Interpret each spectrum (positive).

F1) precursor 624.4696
intense: 325.2733 [C20H37O3+]
moderate: 89.0597 [C4H9O2+]
faint: 199.1690 [C12H23O2+] / 133.0858 / 326.2768 / 215.1276 [C11H19O4+] / 71.0858 [C5H11+] / 95.0855 / 81.0701 / 87.0442 / 97.1011 / 83.0856 / 69.0701 / 177.1119
Annotation?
Ion formula probably C32H66NO10+. (p = 0.59). RT = 422 s

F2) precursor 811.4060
intense: 89.0597 [C4H9O2+] / 81.0697 [C6H9+]
moderate: 95.0855 [C7H11+] / 119.0855 [C9H11+] / 133.0860 / 131.0856 [C10H11+] / 105.0698 [C8H9+] / 91.0542 [C7H7+] / 67.0544 [C5H7+] / 93.0699 [C7H9+] / 79.0543 [C6H7+] / 87.0441 [C4H7O2+] / 145.1009 [C11H13+] / 207.9983 [C7H5NaO6+•]
What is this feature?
Likely formula C39H64O16 ([M+Na]+, ion C39H64NaO16+). Another ion of the same compound would help confirm this. (p = 0.72). RT = 423 s

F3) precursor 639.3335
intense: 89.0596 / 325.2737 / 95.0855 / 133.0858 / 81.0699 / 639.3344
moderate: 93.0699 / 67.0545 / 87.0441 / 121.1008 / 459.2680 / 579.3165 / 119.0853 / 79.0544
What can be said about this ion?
Candidate ion formulas, none certain: C28H51N2O14+, score 0.14. Fragments with one fitting formula: 121.1008 C9H13+, 119.0853 C9H11+, 95.0855 C7H11+, 93.0699 C7H9+, 89.0596 C4H9O2+, 87.0441 C4H7O2+, 81.0699 C6H9+, 79.0544 C6H7+, 67.0545 C5H7+. Often a marker: 89.0596 (polyethylene glycol unit); isomers are possible. RT = 423 s

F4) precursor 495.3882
intense: 89.0597 [C4H9O2+]
moderate: 133.0858 / 71.0858 [C5H11+] / 57.0704 [C4H9+] / 85.1012 [C6H13+]
faint: 177.1121 [C8H17O4+] / 87.0441 [C4H7O2+] / 73.0650 [C4H9O+] / 227.2006 [C14H27O2+] / 97.1011 / 69.0702 / 117.0910 / 241.2155 / 107.0700
Annotation?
Tentatively Dodecylheptaglycol, CCCCCCCCCCCCOCCOCCOCCOCCOCCOCCOCCO or a related isomer (C26H54O8, [M+H]+). Likely class: Organooxygen compounds. (p = 0.51). RT = 424 s.
Candidates for C26H54O8 [M+H]+, with the chance of each: Dodecylheptaglycol, CCCCCCCCCCCCOCCOCCOCCOCCOCCOCCOCCO: 51% | not listed: 49%

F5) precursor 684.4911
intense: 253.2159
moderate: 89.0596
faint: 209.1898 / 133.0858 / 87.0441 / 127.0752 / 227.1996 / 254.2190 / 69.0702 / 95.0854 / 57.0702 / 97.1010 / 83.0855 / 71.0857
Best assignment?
Fragments with one fitting formula: 127.0752 C7H11O2+, 89.0596 C4H9O2+, 87.0441 C4H7O2+. Often a marker: 89.0596 (polyethylene glycol unit); isomers are possible. RT = 427 s

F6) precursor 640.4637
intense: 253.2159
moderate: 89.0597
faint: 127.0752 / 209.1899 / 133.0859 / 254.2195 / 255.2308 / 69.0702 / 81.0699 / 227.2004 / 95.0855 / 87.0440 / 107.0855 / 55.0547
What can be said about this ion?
Fragments with one fitting formula: 127.0752 C7H11O2+, 89.0597 C4H9O2+. Often a marker: 89.0597 (polyethylene glycol unit); isomers are possible. RT = 428 s

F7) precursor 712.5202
intense: 325.2731 [C20H37O3+] / 89.0596 [C4H9O2+] / 307.2624 [C20H35O2+]
moderate: 133.0858 / 183.1377 [C11H19O2+] / 95.0854 [C7H11+] / 81.0699 [C6H9+] / 199.1325 [C11H19O3+] / 227.2003 [C14H27O2+] / 67.0545 [C5H7+] / 109.1011 [C8H13+]
faint: 87.0440 [C4H7O2+] / 69.0701 [C5H9+] / 326.2767
Which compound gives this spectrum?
Likely formula C36H70O12 ([M+NH4]+, ion C36H74NO12+). (p = 0.74). RT = 430 s

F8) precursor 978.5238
intense: 95.0855 [C7H11+] / 361.2889 [C27H37+] / 119.0853 [C9H11+] / 93.0698 [C7H9+] / 81.0700 [C6H9+] / 67.0545 [C5H7+] / 131.0853 [C10H11+] / 145.1013 [C11H13+] / 79.0543 [C6H7+] / 105.0699 [C8H9+] / 121.1013 [C9H13+] / 129.0697 [C10H9+] / 91.0541 [C7H7+] / 159.1171 [C12H15+]
Best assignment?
Ion formula probably C47H80NO20+. (p = 0.61). RT = 432 s

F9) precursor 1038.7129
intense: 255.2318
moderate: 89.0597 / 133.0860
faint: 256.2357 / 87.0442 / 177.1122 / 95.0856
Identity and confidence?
Fragments with one fitting formula: 89.0597 C4H9O2+, 87.0442 C4H7O2+. Often a marker: 89.0597 (polyethylene glycol unit); isomers are possible. RT = 433 s

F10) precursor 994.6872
intense: 255.2317 [C16H31O2+]
moderate: 89.0597 [C4H9O2+]
faint: 133.0858 / 256.2351 / 87.0442 [C4H7O2+] / 177.1122
Which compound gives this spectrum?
Tentatively CCCCCCCCCCCCCC(=O)OCCOCCOCCOCCOCCOCCOCCOCCOCCOCCOCCOCCOCCOCCOCCOCCOCCO or a related isomer (C48H96O19, [M+NH4]+). (p = 0.69). RT = 434 s.
Candidates for C48H96O19 [M+NH4]+, with the chance of each: CCCCCCCCCCCCCC(=O)OCCOCCOCCOCCOCCOCCOCCOCCOCCOCCOCCOCCOCCOCCOCCOCCOCCO: 69% | not listed: 31%

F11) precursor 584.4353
intense: 227.2006 [C14H27O2+]
faint: 59.0496 [C3H7O+] / 103.0754 [C5H11O2+] / 89.0598 [C4H9O2+] / 228.2045 / 133.0858 / 103.0389 [C4H7O3+] / 57.0704 [C4H9+] / 87.0442 [C4H7O2+] / 71.0858 / 85.1012 / 147.1016 / 95.0857
Which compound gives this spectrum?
Likely CCCCCCCCCCCC(=O)OCCOCCOCCOCCOCCOCCOCCOCCOC or a close isomer (C29H58O10, [M+NH4]+). Likely class: Fatty Acyls. (p = 0.71). RT = 435 s.
Candidates for C29H58O10 [M+NH4]+, with the chance of each: CCCCCCCCCCCC(=O)OCCOCCOCCOCCOCCOCCOCCOCCOC: 71% | not listed: 29%

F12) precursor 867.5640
intense: 255.2316 [C16H31O2+] / 256.2352 / 89.0597 [C4H9O2+] / 257.2377
moderate: 867.5575 [C42H84NaO16+ (precursor)] / 133.0859 / 87.0441 [C4H7O2+] / 258.2408
faint: 71.0858 [C5H11+] / 90.0633 / 177.1122 [C8H17O4+] / 95.0854 [C7H11+] / 57.0704 [C4H9+] / 134.0889
What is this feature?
Likely CCCCCCCCCCCCCC(=O)OCCOCCOCCOCCOCCOCCOCCOCCOCCOCCOCCOCCOCCOCCO or a close isomer (C42H84O16, [M+Na]+). Likely class: Fatty Acyls. Another ion of the same compound would help confirm this. (p = 0.73). RT = 437 s

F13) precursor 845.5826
intense: 255.2316 [C16H31O2+]
moderate: 89.0597 [C4H9O2+]
faint: 133.0859 / 256.2351 / 87.0441 / 177.1120 / 71.0858
What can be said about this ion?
Tentatively CCCCCCCCCCCCCC(=O)OCCOCCOCCOCCOCCOCCOCCOCCOCCOCCOCCOCCOCCOCCO or a related isomer (C42H84O16, [M+H]+). (p = 0.60). RT = 438 s.
Candidates for C42H84O16 [M+H]+, with the chance of each: CCCCCCCCCCCCCC(=O)OCCOCCOCCOCCOCCOCCOCCOCCOCCOCCOCCOCCOCCOCCO: 60% | not listed: 40%

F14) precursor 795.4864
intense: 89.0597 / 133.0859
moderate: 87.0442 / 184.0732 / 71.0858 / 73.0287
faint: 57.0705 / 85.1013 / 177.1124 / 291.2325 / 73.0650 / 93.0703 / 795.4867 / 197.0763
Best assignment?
Fragments with one fitting formula: 93.0703 C7H9+, 89.0597 C4H9O2+, 87.0442 C4H7O2+, 85.1013 C6H13+, 73.0650 C4H9O+, 73.0287 C3H5O2+, 71.0858 C5H11+. Often a marker: 89.0597 (polyethylene glycol unit); isomers are possible. RT = 440 s

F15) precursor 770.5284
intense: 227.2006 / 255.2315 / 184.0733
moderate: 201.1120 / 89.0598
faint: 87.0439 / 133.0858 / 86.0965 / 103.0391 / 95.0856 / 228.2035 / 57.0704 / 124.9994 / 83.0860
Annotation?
Fragments with one fitting formula: 103.0391 C4H7O3+, 95.0856 C7H11+, 89.0598 C4H9O2+, 87.0439 C4H7O2+, 86.0965 C5H12N+. Often a marker: 89.0598 (polyethylene glycol unit); isomers are possible. RT = 441 s

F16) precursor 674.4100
intense: 89.0597 [C4H9O2+] / 59.0496 [C3H7O+]
moderate: 133.0858 / 357.2785 [C24H37O2+] / 81.0699 [C6H9+] / 71.0858 [C5H11+] / 57.0704 [C4H9+] / 121.1011 [C9H13+] / 87.0440 [C4H7O2+] / 93.0698 [C7H9+] / 107.0855 [C8H11+] / 95.0856 [C7H11+] / 227.2007 [C14H27O2+] / 109.1012 [C8H13+]
Best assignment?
Ion formula probably C34H60NO12+. (p = 0.59). RT = 441 s

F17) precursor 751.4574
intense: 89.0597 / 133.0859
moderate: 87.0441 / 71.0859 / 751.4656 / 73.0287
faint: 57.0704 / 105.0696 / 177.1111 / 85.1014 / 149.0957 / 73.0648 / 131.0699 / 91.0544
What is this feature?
Fragments with one fitting formula: 149.0957 C10H13O+, 131.0699 C6H11O3+, 105.0696 C8H9+, 91.0544 C7H7+, 89.0597 C4H9O2+, 87.0441 C4H7O2+, 85.1014 C6H13+, 73.0648 C4H9O+, 73.0287 C3H5O2+, 71.0859 C5H11+, 57.0704 C4H9+. Often a marker: 89.0597 (polyethylene glycol unit); isomers are possible. RT = 442 s

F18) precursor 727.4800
intense: 255.2318 [C16H31O2+]
moderate: 227.2006 [C14H27O2+]
faint: 89.0598 [C4H9O2+] / 103.0390 [C4H7O3+] / 201.1120 [C10H17O4+] / 133.0858 / 87.0442 [C4H7O2+] / 256.2352 / 228.2040 / 71.0857 [C5H11+] / 57.0704 / 95.0855 / 177.1124
Annotation?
Ion formula probably C36H71O14+. (p = 0.89). RT = 442 s

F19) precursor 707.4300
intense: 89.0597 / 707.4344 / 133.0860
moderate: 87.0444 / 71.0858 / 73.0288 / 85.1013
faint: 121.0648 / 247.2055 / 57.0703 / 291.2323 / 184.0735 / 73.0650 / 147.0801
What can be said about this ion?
Fragments with one fitting formula: 121.0648 C8H9O+, 89.0597 C4H9O2+, 87.0444 C4H7O2+, 85.1013 C6H13+, 73.0650 C4H9O+, 73.0288 C3H5O2+, 71.0858 C5H11+, 57.0703 C4H9+. Often a marker: 89.0597 (polyethylene glycol unit); isomers are possible. RT = 443 s

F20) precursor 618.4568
intense: 89.0597 / 71.0858 [C5H11+] / 133.0859
moderate: 87.0441 [C4H7O2+] / 85.1012 [C6H13+] / 73.0286 [C3H5O2+] / 291.2320 [C19H31O2+] / 247.2059 [C17H27O+] / 117.0547 [C5H9O3+] / 121.0647 [C8H9O+] / 57.0704 [C4H9+] / 147.0802 [C10H11O+] / 165.0907 [C10H13O2+]
faint: 131.0702 [C6H11O3+]
What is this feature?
Ion formula probably C33H64NO9+. (p = 0.60). RT = 444 s

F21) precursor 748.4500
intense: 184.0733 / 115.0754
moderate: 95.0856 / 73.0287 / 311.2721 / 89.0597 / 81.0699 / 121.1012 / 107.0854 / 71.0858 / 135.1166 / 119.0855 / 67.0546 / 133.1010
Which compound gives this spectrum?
Fragments with one fitting formula: 135.1166 C10H15+, 121.1012 C9H13+, 119.0855 C9H11+, 115.0754 C6H11O2+, 107.0854 C8H11+, 95.0856 C7H11+, 89.0597 C4H9O2+, 81.0699 C6H9+, 73.0287 C3H5O2+, 71.0858 C5H11+, 67.0546 C5H7+. Often a marker: 89.0597 (polyethylene glycol unit); isomers are possible. RT = 444 s

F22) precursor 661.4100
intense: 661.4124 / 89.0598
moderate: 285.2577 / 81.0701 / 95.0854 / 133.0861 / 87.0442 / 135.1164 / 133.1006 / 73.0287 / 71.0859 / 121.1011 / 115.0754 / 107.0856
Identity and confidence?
Fragments with one fitting formula: 135.1164 C10H15+, 121.1011 C9H13+, 115.0754 C6H11O2+, 107.0856 C8H11+, 95.0854 C7H11+, 89.0598 C4H9O2+, 87.0442 C4H7O2+, 81.0701 C6H9+, 73.0287 C3H5O2+, 71.0859 C5H11+. Often a marker: 89.0598 (polyethylene glycol unit); isomers are possible. RT = 446 s

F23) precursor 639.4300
intense: 255.2317 [C16H31O2+]
faint: 89.0597 [C4H9O2+] / 103.0390 [C4H7O3+] / 227.2009 [C14H27O2+] / 256.2352 / 133.0857 / 87.0442 [C4H7O2+] / 57.0704 / 201.1120 / 81.0700 / 169.1224 / 85.1013 / 228.2044 / 71.0859
Annotation?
Ion formula probably C32H63O12+. (p = 0.54). RT = 446 s.
Candidates for C32H62O12 [M+H]+, with the chance of each: CCCCCCCCCCCCCC(=O)OCCOCCOCCOCCOCCOCCOCCOCCOCC(=O)O (in silico): 15% | not listed: 85%

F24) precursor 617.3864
intense: 617.3868 [C30H58NaO11+ (precursor)]
moderate: 89.0598 [C4H9O2+] / 133.0857
faint: 87.0441 [C4H7O2+] / 71.0858 [C5H11+] / 73.0287 [C3H5O2+] / 559.3809 [C28H56NaO9+ (C2H2O2 lost)] / 115.0753 [C6H11O2+] / 291.2315 [C19H31O2+] / 227.2008 [C14H27O2+] / 85.1012 [C6H13+] / 57.0704 [C4H9+] / 363.1624 [C14H28NaO9+] / 247.2058 [C17H27O+]
Which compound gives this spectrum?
Likely formula C30H58O11 ([M+Na]+, ion C30H58NaO11+). (p = 0.80). RT = 447 s.
Candidates for C30H58O11 [M+Na]+, with the chance of each: CCCCCCCCCCCCCC(=O)OCCOCCOCCOCCOCCOCCOCCOCC(=O)O (in silico): 15% | CCCCCCCCCCC=COCCOCCOCCOCCOCCOCCOCCOCCOCC(=O)O (in silico): 3% | not listed: 82%

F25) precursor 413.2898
intense: 95.0855 [C7H11+] / 81.0700 [C6H9+] / 93.0699 [C7H9+] / 121.1011 [C9H13+] / 135.1168 [C10H15+] / 67.0545 [C5H7+] / 233.2265 [C17H29+ (C6H12O6 lost)]
moderate: 149.1326 [C11H17+] / 107.0853 [C8H11+] / 109.1012 [C8H13+] / 163.1482 [C12H19+] / 69.0701 [C5H9+] / 79.0544 [C6H7+] / 123.1165 [C9H15+]
Which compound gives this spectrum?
Ion formula probably C23H41O6+. (p = 0.64). RT = 452 s.
Candidates for C23H40O6 [M+H]+, with the chance of each: 2,4-diacetyloxyheptadec-16-enyl acetate, C=CCCCCCCCCCCCC(CC(COC(C)=O)OC(C)=O)OC(C)=O: 22% | not listed: 78%

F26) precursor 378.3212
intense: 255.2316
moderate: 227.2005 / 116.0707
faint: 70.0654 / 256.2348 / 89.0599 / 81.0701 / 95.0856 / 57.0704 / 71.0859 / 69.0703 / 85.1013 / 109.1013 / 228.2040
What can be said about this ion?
Ion formula C20H44NO5+; adduct and structure open. Much of the strong signal is not assigned to this ion. RT = 453 s

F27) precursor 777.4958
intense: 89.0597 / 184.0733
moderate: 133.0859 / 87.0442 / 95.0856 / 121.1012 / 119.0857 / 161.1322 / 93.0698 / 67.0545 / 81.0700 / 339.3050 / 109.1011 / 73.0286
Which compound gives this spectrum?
Fragments with one fitting formula: 161.1322 C12H17+, 121.1012 C9H13+, 119.0857 C9H11+, 109.1011 C8H13+, 95.0856 C7H11+, 93.0698 C7H9+, 89.0597 C4H9O2+, 87.0442 C4H7O2+, 81.0700 C6H9+, 73.0286 C3H5O2+, 67.0545 C5H7+. Often a marker: 89.0597 (polyethylene glycol unit); isomers are possible. RT = 457 s

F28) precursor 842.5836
intense: 227.2006 [C14H27O2+]
moderate: 229.1436 [C12H21O4+] / 89.0597 [C4H9O2+]
faint: 185.1173 [C10H17O3+] / 133.0858 / 95.0855 [C7H11+] / 87.0442 [C4H7O2+] / 228.2034 / 81.0700 [C6H9+] / 73.0287 [C3H5O2+] / 273.1700 [C14H25O5+] / 177.1120 [C8H17O4+] / 97.1010 / 57.0703
Which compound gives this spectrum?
Likely formula C42H80O15 ([M+NH4]+, ion C42H84NO15+). (p = 0.78). RT = 461 s.
Candidates for C42H80O15 [M+NH4]+, with the chance of each: CCCCCCCCCCCC(=O)OCCOCCOCCOCCOCCOCCOCCOCCOCCOCCOC(=O)CCCCCCCCC(=O)O (in silico): 18% | not listed: 82%

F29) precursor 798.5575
intense: 227.2005 [C14H27O2+]
moderate: 229.1434 [C12H21O4+]
faint: 89.0597 [C4H9O2+] / 184.0730 / 228.2039 / 133.0859 / 87.0440 / 121.1011 / 273.1687 / 81.0701 / 73.0285 / 185.1170 / 95.0855 / 171.1379
Which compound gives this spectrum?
Likely formula C40H76O14 ([M+NH4]+, ion C40H80NO14+). (p = 0.83). RT = 462 s.
Candidates for C40H76O14 [M+NH4]+, with the chance of each: CCCCCCCCCCCC(=O)OCCOCCOCCOCCOCCOCCOCCOCCOCCOC(=O)CCCCCCCCC(=O)O (in silico): 15% | not listed: 85%

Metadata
Species: Homo sapiens
Instrument: Q Exactive
Study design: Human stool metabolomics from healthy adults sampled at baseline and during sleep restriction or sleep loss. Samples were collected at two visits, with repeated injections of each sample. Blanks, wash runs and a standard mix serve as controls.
Time: visit 1
Method: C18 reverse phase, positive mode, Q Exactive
Material: stool
Treatment: baseline (normal sleep)
Extract: ethanol-water (9:1)
Study: ONR Primary - Stool
Keywords: metabolomics, GNPS, Humans, Sleep
